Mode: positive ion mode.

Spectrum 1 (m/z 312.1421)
{"mz": [70.0652, 170.1176, 207.0631, 266.0704, 284.0809, 293.2113, 294.1315, 294.2142, 295.1347, 312.1414], "rel": [18, 18, 24, 32, 21, 19, 100, 6, 8, 25], "annotation": ["C4H8N+", "C9H16NO2+", "C9H12NaO4+", "", "", "", "C13H21NNaO5+ (loss of H2O)", "", "", "C13H23NNaO6+ precursor"]}
Assignment: Best ion formula, uncertain: C13H23NNaO6+. This ion alone may not settle the call. Estimated probability 0.70. Observed at 1.7 min.

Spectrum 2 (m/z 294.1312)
{"mz": [81.0700, 129.0546, 136.0759, 207.0631, 229.0866, 257.0811, 258.0849, 275.0916, 276.0953, 294.1315], "rel": [3, 4, 33, 22, 7, 30, 9, 10, 3, 100], "annotation": ["C6H9+", "C6H9O3+", "C8H10NO+", "C9H12NaO4+ (loss of C4H9NO)", "", "", "", "", "", "C13H21NNaO5+ precursor"]}
Assignment: Best ion formula, uncertain: C13H21NNaO5+. This ion alone may not settle the call. Estimated probability 0.57. Observed at 1.8 min.

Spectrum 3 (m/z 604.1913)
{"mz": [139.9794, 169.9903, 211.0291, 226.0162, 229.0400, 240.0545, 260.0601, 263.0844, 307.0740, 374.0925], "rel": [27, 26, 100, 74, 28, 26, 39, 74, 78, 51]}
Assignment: Unknown. Observed at 2.0 min.

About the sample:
Study organism: Alternaria
MS platform: Q Exactive
Preparation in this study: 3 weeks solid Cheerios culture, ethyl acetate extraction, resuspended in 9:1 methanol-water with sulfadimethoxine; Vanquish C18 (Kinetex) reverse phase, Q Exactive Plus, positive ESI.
Material: fungal culture extract
Method: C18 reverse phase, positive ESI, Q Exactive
Time: 3 weeks
Extract: ethyl acetate
Dataset: Chemical and Genetic Fungal Diversity
MassIVE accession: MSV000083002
